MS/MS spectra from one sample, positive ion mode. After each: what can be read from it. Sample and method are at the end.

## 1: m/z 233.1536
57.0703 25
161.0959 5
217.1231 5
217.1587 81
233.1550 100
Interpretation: The ion is C15H21O2+. Retention 7.8 min.

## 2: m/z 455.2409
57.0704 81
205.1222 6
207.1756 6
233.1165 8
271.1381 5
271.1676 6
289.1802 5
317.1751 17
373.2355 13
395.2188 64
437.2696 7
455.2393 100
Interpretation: Mass differences fit C2H4O2 to 395.2188. Formula candidates: C20H40O9P+, score 0.80. Top candidate: [M+H]+ of C20H39O9P. Under C20H40O9P+: fragment formulas: 395.2188 C18H36O7P+, 373.2355 C16H38O7P+, 317.1751 C19H25O4+, 289.1802 C18H25O3+, 271.1676 C11H28O5P+, 233.1165 C14H17O3+, 205.1222 C13H17O2+, 57.0704 C4H9+. Retention 7.8 min.

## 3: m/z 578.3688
57.0704 35 C4H9+
135.1167 3
153.0906 4
169.0858 35 C9H13O3+
181.0856 4 C10H13O3+
191.1061 2
193.1221 100 C12H17O2+
203.1781 2
211.0966 8 C11H15O4+
221.1532 5 C14H21O2+
221.1895 2
231.1738 2
261.1117 5 C15H17O4+
273.1852 4
281.1536 3
299.1644 2
301.1801 9 C19H25O3+
303.1594 12 C18H23O4+
315.1949 8 C20H27O3+
317.1746 17 C19H25O4+
331.1898 4 C20H27O4+
341.2106 7 C22H29O3+
343.1881 3
343.2277 3
359.2589 3
361.1996 3
399.2502 2
403.2485 3
Interpretation: Ion C32H52NO8+, likely [M+NH4]+ of C32H48O8; structure open. Estimated probability 0.78. Retention 7.9 min.

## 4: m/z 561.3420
57.0704 31 C4H9+
147.1167 2
169.0861 36 C9H13O3+
193.0856 3
193.1222 100 C12H17O2+
211.0966 5 C11H15O4+
221.1527 6 C14H21O2+
231.1756 4
239.1434 2
243.1000 3
261.1121 6 C15H17O4+
273.1850 6 C18H25O2+
281.1534 4 C19H21O2+
299.1630 3
301.1800 9 C19H25O3+
303.1581 11 C18H23O4+
315.1951 7 C20H27O3+
317.1745 13 C19H25O4+
341.2108 8 C22H29O3+
343.2274 3
359.2211 5 C22H31O4+
404.9447 2
415.9841 2
455.0464 2
Interpretation: Ion C32H49O8+, likely [M+H]+ of C32H48O8; structure open. Estimated probability 0.86. Retention 7.9 min.

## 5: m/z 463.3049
50.0455 5
57.0704 100 C4H9+
83.0490 11 C5H7O+
203.1064 18 C13H15O2+
221.8280 7
259.1696 21 C17H23O2+
361.2369 17 C22H33O4+
Interpretation: Ion formula probably C27H43O6+. This ion alone may not settle the call. Estimated probability 0.68. Retention 7.9 min.

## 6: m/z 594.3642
50.9332 6
56.0740 5
57.0703 100 C4H9+
86.0268 7
106.9671 7
107.0496 9 C7H7O+
151.1119 19 C10H15O+
153.0544 15 C8H9O3+
169.0863 34 C9H13O3+
179.1065 17 C11H15O2+
207.1734 10
209.1171 26 C12H17O3+
211.1331 10 C12H19O3+
253.1423 11
415.2483 15 C25H35O5+
471.3126 18
547.9018 8
559.3260 31 C32H47O8+ (loss of H2O + NH3)
Interpretation: Ion formula probably C32H52NO9+. This ion alone may not settle the call. Estimated probability 0.54. Retention 8.0 min.

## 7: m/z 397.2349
77.0834 7
79.0723 7
89.0761 6
119.0855 100 C9H11+
133.0644 10 C9H9O+
322.2526 6
379.1978 7
397.2352 93 C23H34NaO4+ (precursor)
Interpretation: Ion formula probably C23H34NaO4+. This ion alone may not settle the call. Estimated probability 0.72. Retention 8.0 min.

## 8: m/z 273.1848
57.0703 16 C4H9+
69.0704 1 C5H9+
84.0434 1
85.0649 4 C5H9O+
93.0701 1 C7H9+
119.0855 2 C9H11+
133.0649 3 C9H9O+
133.1013 2 C10H13+
137.8935 1
147.0807 2 C10H11O+
159.0794 1
161.1324 2 C12H17+
173.0962 1 C12H13O+
175.1108 2 C12H15O+ (loss of C6H10O)
175.1485 1 C13H19+ (loss of C5H6O2)
187.1127 1 C13H15O+ (loss of C5H10O)
189.1272 6 C13H17O+ (loss of C5H8O)
199.1108 6 C14H15O+ (loss of C4H10O)
215.1424 1 C15H19O+ (loss of C3H6O)
216.1138 1
217.1225 13 C14H17O2+ (loss of C4H8)
231.1385 1 C15H19O2+ (loss of C3H6)
243.1383 3 C16H19O2+ (loss of C2H6)
245.1151 1
258.1617 2 C17H22O2+•
273.1849 100 C18H25O2+ (precursor)
Interpretation: Ion C18H25O2+, likely [M+H]+ of C18H24O2; structure open. Estimated probability 0.76. Retention 8.0 min.

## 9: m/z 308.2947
55.0548 29 C4H7+
57.0703 27 C4H9+
67.0545 51 C5H7+
69.0702 68 C5H9+
71.0858 18 C5H11+
81.0700 89 C6H9+
83.0857 67 C6H11+
93.0700 20 C7H9+
95.0856 98 C7H11+
97.1011 64 C7H13+
100.0757 16 C5H10NO+
109.1011 64 C8H13+
111.1170 29 C8H15+
114.0912 19 C6H12NO+
119.0856 17 C9H11+
121.1010 30 C9H13+
123.1167 47 C9H15+
128.1070 19 C7H14NO+
133.1010 27 C10H13+
135.1169 20 C10H15+
137.1323 19 C10H17+
139.1118 16 C9H15O+
147.1170 25 C11H15+
151.1481 15 C11H19+
161.1329 24 C12H17+
273.2573 60 C20H33+ (loss of H2O + NH3)
291.2684 100 C20H35O+ (loss of NH3)
308.2949 93 C20H38NO+ (precursor)
Interpretation: Ion C20H38NO+, likely [M+H]+ of C20H37NO; structure open. Estimated probability 0.75. Retention 8.1 min.

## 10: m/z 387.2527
57.0704 100 C4H9+
111.0806 3
119.0497 4
137.0595 4 C8H9O2+
151.1107 4
181.0856 4
183.1157 3
191.1059 3
201.1270 6 C14H17O+
219.1394 4
229.1230 15 C15H17O2+
247.1328 33 C15H19O3+
257.1178 11 C16H17O3+
259.1684 21 C17H23O2+
277.1792 6 C17H25O3+
285.1854 9 C19H25O2+
303.1965 21 C19H27O3+ (loss of C5H8O)
313.1811 22 C20H25O3+ (loss of C4H10O)
327.3878 3
331.1914 10 C20H27O4+ (loss of C4H8)
387.2512 49 C24H35O4+ (precursor)
Interpretation: Ion C24H35O4+, likely [M+H]+ of C24H34O4; structure open. Estimated probability 0.86. Retention 8.1 min.

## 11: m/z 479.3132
217.1588 2
233.1899 100 C16H25O+
247.1304 34 C13H20NaO3+
255.1720 12 C16H24NaO+
479.3130 33 C29H44NaO4+ (precursor)
Interpretation: Ion formula probably C29H44NaO4+. This ion alone may not settle the call. Estimated probability 0.90. Retention 8.1 min.

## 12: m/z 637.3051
57.0704 70 C4H9+
65.0282 4
83.0493 43 C5H7O+
91.0542 13 C7H7+
91.8633 4
141.0701 5 C11H9+
147.1167 63 C11H15+
151.0150 4
159.0801 8 C11H11O+
161.1323 7 C12H17+
175.0155 6 C6H8O4P+
227.0443 4
239.0471 18 C11H12O4P+
295.1139 5
336.9843 7
337.0235 100 C11H15O8P2+
393.0858 37 C15H23O8P2+
413.0535 8 C17H19O8P2+
469.1166 20 C21H27O8P2+
487.2306 4
505.5703 4
525.1801 62 C25H35O8P2+
581.2424 88 C29H43O8P2+ (loss of C4H8)
612.1960 4
637.3033 12 C33H51O8P2+ (precursor)
Interpretation: Ion formula probably C33H51O8P2+. Estimated probability 0.66. Retention 8.1 min.
Candidates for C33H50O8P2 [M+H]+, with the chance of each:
CC(C)(C)c1ccc(OP2(=O)OCC3(CO2)COP(=O)(Oc2ccc(C(C)(C)C)cc2C(C)(C)C)OC3)c(C(C)(C)C)c1, p=0.49
other, p=0.51

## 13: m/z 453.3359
57.0704 100 C4H9+
61.9806 6
61.9993 6
105.8577 6
146.8662 6
175.1116 8 C12H15O+
184.9782 6
231.1736 27 C16H23O+
247.8762 7
249.1848 20 C16H25O2+
295.2290 7
341.2112 8 C22H29O3+
369.2790 15 C25H37O2+ (loss of C5H8O)
397.2736 26 C26H37O3+ (loss of C4H8)
411.2869 8
453.3396 14 C30H45O3+ (precursor)
Interpretation: Ion formula probably C30H45O3+. Estimated probability 0.83. Retention 8.2 min.

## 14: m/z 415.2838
57.0339 4
57.0704 100 C4H9+
119.0855 74 C9H11+
121.0650 4 C8H9O+
135.0804 8 C9H11O+
139.1116 45 C9H15O+
163.1117 9 C11H15O+
167.1066 79 C10H15O2+
177.1277 11 C12H17O+
191.1058 7 C12H15O2+
191.1428 22 C13H19O+
229.1593 11 C16H21O+
248.1772 37 C16H24O2+•
257.1537 11 C17H21O2+
285.2217 23 C20H29O+
285.2494 4
313.2173 23 C21H29O2+
322.3972 5
341.2134 5
359.2216 6 C22H31O4+ (loss of C4H8)
393.9568 3
Interpretation: Ion formula probably C26H39O4+. Estimated probability 0.75. Retention 8.2 min.

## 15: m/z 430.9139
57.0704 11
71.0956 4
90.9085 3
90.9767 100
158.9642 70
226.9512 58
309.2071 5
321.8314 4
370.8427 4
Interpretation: Likely salt cluster ion: C6H6O12Na7+. Estimated probability 0.84. Retention 8.3 min.

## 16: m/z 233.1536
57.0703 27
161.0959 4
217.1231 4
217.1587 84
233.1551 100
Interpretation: The ion is C15H21O2+. Retention 8.3 min.

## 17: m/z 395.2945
57.0704 14 C4H9+
65.0409 2
71.0858 19 C5H11+
85.1012 11 C6H13+
99.8586 2
175.1494 2
269.1535 91 C18H21O2+
327.1967 2
367.2641 7 C25H35O2+ (loss of C2H4)
395.2953 100 C27H39O2+ (precursor)
Interpretation: The ion is C27H39O2+. This scan alone may not settle the call. Estimated probability 0.91. Retention 8.3 min.

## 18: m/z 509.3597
149.0573 8 C7H10NaO2+
233.1900 100 C16H25O+
277.1773 39 C15H26NaO3+
509.3594 13 C31H50NaO4+ (precursor)
Interpretation: Ion formula probably C31H50NaO4+. Estimated probability 0.54. Retention 8.3 min.

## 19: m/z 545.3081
57.0704 41 C4H9+
135.0441 3
137.0596 5 C8H9O2+
139.1598 2
168.9148 2
190.0959 9
193.1223 11 C12H17O2+
221.1172 4 C13H17O3+
231.0993 6 C12H16NaO3+
249.1841 5 C16H25O2+
277.1789 7 C17H25O3+
319.1867 4
382.0350 2
401.2299 100 C22H34NaO5+
485.2867 26 C27H42NaO6+ (loss of C2H4O2)
545.3117 10 C29H46NaO8+ (precursor)
Interpretation: Ion C29H46NaO8+, likely [M+Na]+ of C29H46O8; structure open. Estimated probability 0.88. Retention 8.4 min.

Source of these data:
Source given for the study: environmental samples
Instrument: Q Exactive
Study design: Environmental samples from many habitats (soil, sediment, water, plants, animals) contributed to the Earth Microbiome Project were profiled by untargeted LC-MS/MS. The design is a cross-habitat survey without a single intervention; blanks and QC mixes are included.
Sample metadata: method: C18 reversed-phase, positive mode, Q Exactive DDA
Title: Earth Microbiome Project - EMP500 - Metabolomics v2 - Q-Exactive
